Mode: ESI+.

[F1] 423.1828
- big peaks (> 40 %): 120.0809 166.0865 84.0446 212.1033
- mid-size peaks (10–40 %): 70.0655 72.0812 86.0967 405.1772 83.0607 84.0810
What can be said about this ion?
By mass alone: 86.0967 C5H12N+, 84.0810 C5H10N+, 84.0446 C4H6NO+, 83.0607 C4H7N2+, 72.0812 C4H10N+, 70.0655 C4H8N+. Commonly read as 86.0967 (leucine or isoleucine immonium), 84.0810 (lysine or pipecolate immonium), 84.0446 (glutamate or glutamine fragment), though other structures fit. No formula scored well. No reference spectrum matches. tR 1.5 min.

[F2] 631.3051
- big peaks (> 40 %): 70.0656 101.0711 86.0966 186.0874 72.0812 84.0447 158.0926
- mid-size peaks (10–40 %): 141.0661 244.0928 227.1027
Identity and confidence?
By mass alone: 158.0926 C6H12N3O2+, 141.0661 C6H9N2O2+, 101.0711 C4H9N2O+, 86.0966 C5H12N+, 84.0447 C4H6NO+, 72.0812 C4H10N+, 70.0656 C4H8N+. Commonly read as 86.0966 (leucine or isoleucine immonium), 84.0447 (glutamate or glutamine fragment), 70.0656 (proline immonium), though other structures fit. Candidate ion formulas, none certain: C24H47N4O15+, score 0.10. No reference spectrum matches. tR 1.5 min.

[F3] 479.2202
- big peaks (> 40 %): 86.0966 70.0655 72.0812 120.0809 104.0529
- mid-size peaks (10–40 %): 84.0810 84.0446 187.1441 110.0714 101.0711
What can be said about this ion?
By mass alone: 110.0714 C5H8N3+, 101.0711 C4H9N2O+, 86.0966 C5H12N+, 84.0810 C5H10N+, 84.0446 C4H6NO+, 72.0812 C4H10N+, 70.0655 C4H8N+. Commonly read as 110.0714 (histidine immonium), 86.0966 (leucine or isoleucine immonium), 84.0810 (lysine or pipecolate immonium), though other structures fit. No formula scored well. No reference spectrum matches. tR 1.5 min.

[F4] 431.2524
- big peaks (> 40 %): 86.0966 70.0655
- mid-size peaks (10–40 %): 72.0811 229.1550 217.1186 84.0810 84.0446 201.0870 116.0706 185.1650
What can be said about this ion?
Best ion formula, uncertain: C19H35N4O7+. tR 1.5 min.
Peak assignments: 229.1550: C11H21N2O3+; 217.1186: C9H17N2O4+; 201.0870: C8H13N2O4+; 185.1650: C10H21N2O+; 116.0706: C5H10NO2+; 86.0966: C5H12N+; 84.0810: C5H10N+; 84.0446: C4H6NO+; 72.0811: C4H10N+; 70.0655: C4H8N+

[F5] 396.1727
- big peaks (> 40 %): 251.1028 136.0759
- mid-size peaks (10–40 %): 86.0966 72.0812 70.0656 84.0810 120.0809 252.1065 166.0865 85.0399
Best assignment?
By mass alone: 136.0759 C8H10NO+, 86.0966 C5H12N+, 85.0399 C3H5N2O+, 84.0810 C5H10N+, 72.0812 C4H10N+, 70.0656 C4H8N+. Commonly read as 136.0759 (tyrosine immonium), 86.0966 (leucine or isoleucine immonium), 84.0810 (lysine or pipecolate immonium), though other structures fit. Candidate ion formulas, none certain: C13H26N5O9+, score 0.27. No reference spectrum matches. tR 1.5 min.

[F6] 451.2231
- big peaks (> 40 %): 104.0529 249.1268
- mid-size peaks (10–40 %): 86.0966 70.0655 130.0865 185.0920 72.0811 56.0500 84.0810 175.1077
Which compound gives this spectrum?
Best ion formula, uncertain: C18H35N4O7S+. tR 1.6 min.
Peak assignments: 249.1268: C10H21N2O3S+; 185.0920: C8H13N2O3+; 175.1077: C7H15N2O3+; 130.0865: C6H12NO2+; 104.0529: C4H10NS+; 86.0966: C5H12N+; 84.0810: C5H10N+; 72.0811: C4H10N+; 70.0655: C4H8N+; 56.0500: C3H6N+
Chance of each structure for C18H34N4O7S [M+H]+: CSCCC(N)C(=O)NC(C(=O)NC(C(=O)NC(C(=O)O)C(C)C)C(C)O)C(C)O (in silico) 11%; other 89%

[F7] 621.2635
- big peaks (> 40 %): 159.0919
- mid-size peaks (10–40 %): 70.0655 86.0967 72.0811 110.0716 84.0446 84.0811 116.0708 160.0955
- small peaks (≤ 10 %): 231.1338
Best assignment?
By mass alone: 159.0919 C10H11N2+, 116.0708 C5H10NO2+, 86.0967 C5H12N+, 84.0811 C5H10N+, 84.0446 C4H6NO+, 72.0811 C4H10N+, 70.0655 C4H8N+. Commonly read as 159.0919 (tryptophan immonium), 86.0967 (leucine or isoleucine immonium), 70.0655 (proline immonium), though other structures fit. Candidate ion formulas, none certain: C25H41N4O14+, score 0.10. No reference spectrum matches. tR 1.7 min.

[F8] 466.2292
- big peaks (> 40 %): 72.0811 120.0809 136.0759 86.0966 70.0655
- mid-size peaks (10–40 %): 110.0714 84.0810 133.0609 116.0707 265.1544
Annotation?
By mass alone: 136.0759 C8H10NO+, 116.0707 C5H10NO2+, 110.0714 C5H8N3+, 86.0966 C5H12N+, 84.0810 C5H10N+, 72.0811 C4H10N+, 70.0655 C4H8N+. Commonly read as 136.0759 (tyrosine immonium), 110.0714 (histidine immonium), 86.0966 (leucine or isoleucine immonium), though other structures fit. Candidate ion formulas, none certain: C21H32N5O7+, score 0.12. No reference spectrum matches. tR 1.7 min.

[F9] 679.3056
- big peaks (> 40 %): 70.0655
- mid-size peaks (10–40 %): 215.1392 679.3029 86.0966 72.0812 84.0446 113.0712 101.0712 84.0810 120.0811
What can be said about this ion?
Likely formula C27H44N8O11 ([M+Na]+, ion C27H44N8NaO11+). Class: Polypeptides. Another ion of the same compound would help confirm this. tR 1.7 min.
Peak assignments: 679.3029: C27H44N8NaO11+ (precursor); 215.1392: C10H19N2O3+; 113.0712: C5H9N2O+; 101.0712: C4H9N2O+; 86.0966: C5H12N+; 84.0810: C5H10N+; 84.0446: C4H6NO+; 72.0812: C4H10N+; 70.0655: C4H8N+

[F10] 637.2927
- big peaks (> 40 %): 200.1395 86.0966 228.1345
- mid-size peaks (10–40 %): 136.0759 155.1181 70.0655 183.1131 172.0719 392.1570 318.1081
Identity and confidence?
By mass alone: 155.1181 C8H15N2O+, 136.0759 C8H10NO+, 86.0966 C5H12N+, 70.0655 C4H8N+. Commonly read as 136.0759 (tyrosine immonium), 86.0966 (leucine or isoleucine immonium), 70.0655 (proline immonium), though other structures fit. Candidate ion formulas, none certain: C26H45N4O14+, score 0.28. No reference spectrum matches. tR 1.7 min.

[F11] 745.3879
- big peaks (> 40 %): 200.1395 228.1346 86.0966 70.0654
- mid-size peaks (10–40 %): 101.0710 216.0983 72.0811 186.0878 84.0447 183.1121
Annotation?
By mass alone: 101.0710 C4H9N2O+, 86.0966 C5H12N+, 84.0447 C4H6NO+, 72.0811 C4H10N+, 70.0654 C4H8N+. Commonly read as 86.0966 (leucine or isoleucine immonium), 84.0447 (glutamate or glutamine fragment), 70.0654 (proline immonium), though other structures fit. No formula scored well. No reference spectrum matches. tR 1.7 min.

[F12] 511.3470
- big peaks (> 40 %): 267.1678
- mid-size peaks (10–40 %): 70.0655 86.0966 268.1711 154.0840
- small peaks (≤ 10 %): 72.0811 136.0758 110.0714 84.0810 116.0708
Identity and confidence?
Tentatively Leucylleucine, CC(C)CC(N)C(=O)NC(CC(C)C)C(=O)O or a related isomer (C12H24N2O3, [2M+Na]+). Another ion of the same compound would help confirm this. tR 1.8 min.
Peak assignments: 154.0840: C6H13NNaO2+; 136.0758: C8H10NO+; 110.0714: C5H8N3+; 86.0966: C5H12N+; 84.0810: C5H10N+; 72.0811: C4H10N+; 70.0655: C4H8N+

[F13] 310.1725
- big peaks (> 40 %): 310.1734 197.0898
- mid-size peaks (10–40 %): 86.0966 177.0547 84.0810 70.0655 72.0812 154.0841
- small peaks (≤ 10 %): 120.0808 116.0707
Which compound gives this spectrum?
Likely formula C13H25N3O4 ([M+Na]+, ion C13H25N3NaO4+). tR 1.8 min.
Peak assignments: 310.1734: C13H25N3NaO4+ (precursor); 197.0898: C7H14N2NaO3+; 154.0841: C6H13NNaO2+; 116.0707: C5H10NO2+; 86.0966: C5H12N+; 84.0810: C5H10N+; 72.0812: C4H10N+; 70.0655: C4H8N+

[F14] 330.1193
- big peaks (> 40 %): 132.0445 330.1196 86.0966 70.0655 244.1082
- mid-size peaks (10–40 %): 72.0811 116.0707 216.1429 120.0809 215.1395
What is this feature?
By mass alone: 116.0707 C5H10NO2+, 86.0966 C5H12N+, 72.0811 C4H10N+, 70.0655 C4H8N+. Commonly read as 86.0966 (leucine or isoleucine immonium), 70.0655 (proline immonium), though other structures fit. Candidate ion formulas, none certain: C11H22N3NaO5P+, score 0.23. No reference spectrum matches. tR 1.8 min.

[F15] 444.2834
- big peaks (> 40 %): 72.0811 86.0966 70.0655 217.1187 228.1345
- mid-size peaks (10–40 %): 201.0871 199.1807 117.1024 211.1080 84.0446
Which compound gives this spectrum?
By mass alone: 117.1024 C5H13N2O+, 86.0966 C5H12N+, 84.0446 C4H6NO+, 72.0811 C4H10N+, 70.0655 C4H8N+. Commonly read as 86.0966 (leucine or isoleucine immonium), 70.0655 (proline immonium), though other structures fit. Candidate ion formulas, none certain: C23H39N3NaO4+, score 0.09. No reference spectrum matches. tR 1.9 min.

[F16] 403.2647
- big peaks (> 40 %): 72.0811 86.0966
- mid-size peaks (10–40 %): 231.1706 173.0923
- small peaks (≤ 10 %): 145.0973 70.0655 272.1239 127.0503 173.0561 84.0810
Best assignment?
By mass alone: 173.0923 C7H13N2O3+, 145.0973 C6H13N2O2+, 127.0503 C5H7N2O2+, 86.0966 C5H12N+, 72.0811 C4H10N+, 70.0655 C4H8N+. Commonly read as 86.0966 (leucine or isoleucine immonium), though other structures fit. No formula scored well. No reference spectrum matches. tR 1.9 min.

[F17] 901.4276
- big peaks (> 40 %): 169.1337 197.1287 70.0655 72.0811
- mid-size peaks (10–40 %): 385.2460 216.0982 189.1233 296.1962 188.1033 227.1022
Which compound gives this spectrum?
Best ion formula, uncertain: C37H61N10O16+. tR 1.9 min.
Peak assignments: 296.1962: C15H26N3O3+; 227.1022: C10H15N2O4+; 216.0982: C8H14N3O4+; 197.1287: C10H17N2O2+; 189.1233: C8H17N2O3+; 188.1033: C7H14N3O3+; 169.1337: C9H17N2O+; 72.0811: C4H10N+; 70.0655: C4H8N+

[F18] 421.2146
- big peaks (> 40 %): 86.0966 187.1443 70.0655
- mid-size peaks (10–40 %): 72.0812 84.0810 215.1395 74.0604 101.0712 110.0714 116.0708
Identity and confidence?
Best ion formula, uncertain: C17H33N4O6S+. tR 1.9 min.
Peak assignments: 215.1395: C10H19N2O3+; 187.1443: C9H19N2O2+; 116.0708: C5H10NO2+; 110.0714: C5H8N3+; 101.0712: C4H9N2O+; 86.0966: C5H12N+; 84.0810: C5H10N+; 74.0604: C3H8NO+; 72.0812: C4H10N+; 70.0655: C4H8N+

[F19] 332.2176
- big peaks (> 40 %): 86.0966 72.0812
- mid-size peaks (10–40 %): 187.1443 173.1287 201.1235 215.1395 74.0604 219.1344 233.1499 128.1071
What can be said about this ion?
Likely formula C15H29N3O5 ([M+H]+, ion C15H30N3O5+). tR 1.9 min.
Peak assignments: 233.1499: C10H21N2O4+ (loss of C5H9NO); 219.1344: C9H19N2O4+; 215.1395: C10H19N2O3+; 201.1235: C9H17N2O3+; 187.1443: C9H19N2O2+; 173.1287: C8H17N2O2+; 128.1071: C7H14NO+; 86.0966: C5H12N+; 74.0604: C3H8NO+; 72.0812: C4H10N+
Chance of each structure for C15H29N3O5 [M+H]+: Leu-Thr-Val, CC(C)CC(N)C(=O)NC(C(=O)NC(C(=O)O)C(C)C)C(C)O 7%; Val-Thr-Leu, CC(C)CC(NC(=O)C(NC(=O)C(N)C(C)C)C(C)O)C(=O)O 7%; other 86%

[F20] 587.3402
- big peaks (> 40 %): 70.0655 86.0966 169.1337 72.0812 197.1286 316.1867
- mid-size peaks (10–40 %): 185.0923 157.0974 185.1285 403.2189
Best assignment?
By mass alone: 169.1337 C9H17N2O+, 157.0974 C7H13N2O2+, 86.0966 C5H12N+, 72.0812 C4H10N+, 70.0655 C4H8N+. Commonly read as 86.0966 (leucine or isoleucine immonium), 70.0655 (proline immonium), though other structures fit. Candidate ion formulas, none certain: C26H47N6O9+, score 0.29. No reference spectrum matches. tR 1.9 min.

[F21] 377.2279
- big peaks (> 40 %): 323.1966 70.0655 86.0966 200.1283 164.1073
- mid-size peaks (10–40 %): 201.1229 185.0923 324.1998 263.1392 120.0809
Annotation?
Likely formula C17H32N2O7 ([M+H]+, ion C17H33N2O7+). tR 1.9 min.
Peak assignments: 323.1966: C17H27N2O4+ (loss of 3 H2O); 263.1392: C14H19N2O3+; 201.1229: C9H17N2O3+; 200.1283: C10H18NO3+; 185.0923: C8H13N2O3+; 164.1073: C10H14NO+; 86.0966: C5H12N+; 70.0655: C4H8N+

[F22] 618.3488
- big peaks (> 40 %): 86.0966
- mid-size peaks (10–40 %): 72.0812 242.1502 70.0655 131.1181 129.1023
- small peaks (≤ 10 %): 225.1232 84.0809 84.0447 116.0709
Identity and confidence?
By mass alone: 131.1181 C6H15N2O+, 116.0709 C5H10NO2+, 86.0966 C5H12N+, 84.0809 C5H10N+, 84.0447 C4H6NO+, 72.0812 C4H10N+, 70.0655 C4H8N+. Commonly read as 86.0966 (leucine or isoleucine immonium), 70.0655 (proline immonium), though other structures fit. No formula scored well. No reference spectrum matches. tR 1.9 min.

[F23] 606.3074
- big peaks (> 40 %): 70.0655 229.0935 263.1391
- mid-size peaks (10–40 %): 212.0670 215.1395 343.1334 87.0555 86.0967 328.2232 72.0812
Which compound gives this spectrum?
By mass alone: 87.0555 C3H7N2O+, 86.0967 C5H12N+, 72.0812 C4H10N+, 70.0655 C4H8N+. Commonly read as 70.0655 (proline immonium), though other structures fit. No formula scored well. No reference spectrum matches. tR 2.0 min.

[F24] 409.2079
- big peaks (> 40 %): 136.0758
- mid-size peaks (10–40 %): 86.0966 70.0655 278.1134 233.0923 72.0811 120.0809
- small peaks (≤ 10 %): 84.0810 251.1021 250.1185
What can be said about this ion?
Tentatively Tyr-Leu-Asn, CC(C)CC(NC(=O)C(N)Cc1ccc(O)cc1)C(=O)NC(CC(N)=O)C(=O)O or a related isomer (C19H28N4O6, [M+H]+). tR 2.1 min.
Peak assignments: 278.1134: C13H16N3O4+; 251.1021: C12H15N2O4+; 250.1185: C12H16N3O3+; 233.0923: C12H13N2O3+; 136.0758: C8H10NO+; 86.0966: C5H12N+; 84.0810: C5H10N+; 72.0811: C4H10N+; 70.0655: C4H8N+

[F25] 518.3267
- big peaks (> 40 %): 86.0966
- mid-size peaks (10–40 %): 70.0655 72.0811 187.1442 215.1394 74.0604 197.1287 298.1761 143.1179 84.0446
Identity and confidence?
By mass alone: 143.1179 C7H15N2O+, 86.0966 C5H12N+, 84.0446 C4H6NO+, 74.0604 C3H8NO+, 72.0811 C4H10N+, 70.0655 C4H8N+. Commonly read as 86.0966 (leucine or isoleucine immonium), 70.0655 (proline immonium), though other structures fit. No formula scored well. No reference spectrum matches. tR 2.1 min.

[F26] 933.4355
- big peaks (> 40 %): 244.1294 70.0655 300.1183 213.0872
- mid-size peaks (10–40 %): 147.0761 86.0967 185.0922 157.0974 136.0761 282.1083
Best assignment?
By mass alone: 157.0974 C7H13N2O2+, 147.0761 C5H11N2O3+, 136.0761 C8H10NO+, 86.0967 C5H12N+, 70.0655 C4H8N+. Commonly read as 136.0761 (tyrosine immonium), 86.0967 (leucine or isoleucine immonium), 70.0655 (proline immonium), though other structures fit. No formula scored well. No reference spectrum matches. tR 2.1 min.

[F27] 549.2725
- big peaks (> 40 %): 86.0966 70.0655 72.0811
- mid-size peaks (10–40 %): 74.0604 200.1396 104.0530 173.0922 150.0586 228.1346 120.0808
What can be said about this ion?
By mass alone: 173.0922 C7H13N2O3+, 86.0966 C5H12N+, 74.0604 C3H8NO+, 72.0811 C4H10N+, 70.0655 C4H8N+. Commonly read as 86.0966 (leucine or isoleucine immonium), 70.0655 (proline immonium), though other structures fit. No formula scored well. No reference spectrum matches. tR 2.1 min.

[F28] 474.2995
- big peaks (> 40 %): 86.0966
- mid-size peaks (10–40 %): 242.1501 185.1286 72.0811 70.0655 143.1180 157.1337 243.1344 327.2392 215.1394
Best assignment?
By mass alone: 157.1337 C8H17N2O+, 143.1180 C7H15N2O+, 86.0966 C5H12N+, 72.0811 C4H10N+, 70.0655 C4H8N+. Commonly read as 86.0966 (leucine or isoleucine immonium), 70.0655 (proline immonium), though other structures fit. No formula scored well. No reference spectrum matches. tR 2.1 min.

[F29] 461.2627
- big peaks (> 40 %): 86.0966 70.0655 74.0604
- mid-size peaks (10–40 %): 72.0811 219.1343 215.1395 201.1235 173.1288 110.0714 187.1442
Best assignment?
By mass alone: 173.1288 C8H17N2O2+, 110.0714 C5H8N3+, 86.0966 C5H12N+, 74.0604 C3H8NO+, 72.0811 C4H10N+, 70.0655 C4H8N+. Commonly read as 110.0714 (histidine immonium), 86.0966 (leucine or isoleucine immonium), 70.0655 (proline immonium), though other structures fit. No formula scored well. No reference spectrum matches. tR 2.1 min.

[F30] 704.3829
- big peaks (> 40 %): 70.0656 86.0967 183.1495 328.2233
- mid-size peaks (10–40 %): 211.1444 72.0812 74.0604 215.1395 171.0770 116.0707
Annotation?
Best ion formula, uncertain: C30H54N7O12+. tR 2.1 min.
Peak assignments: 215.1395: C10H19N2O3+; 211.1444: C11H19N2O2+; 183.1495: C10H19N2O+; 171.0770: C7H11N2O3+; 116.0707: C5H10NO2+; 86.0967: C5H12N+; 74.0604: C3H8NO+; 72.0812: C4H10N+; 70.0656: C4H8N+

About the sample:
Organism or sample type: Mus musculus
Mass spectrometer: QExactive
Sample metadata: time: 2 weeks; strain: DBA/2J; material: feces
Dataset: Mouse Paroxetine administration
Tags: fecal metabolome, paroxetine, mouse
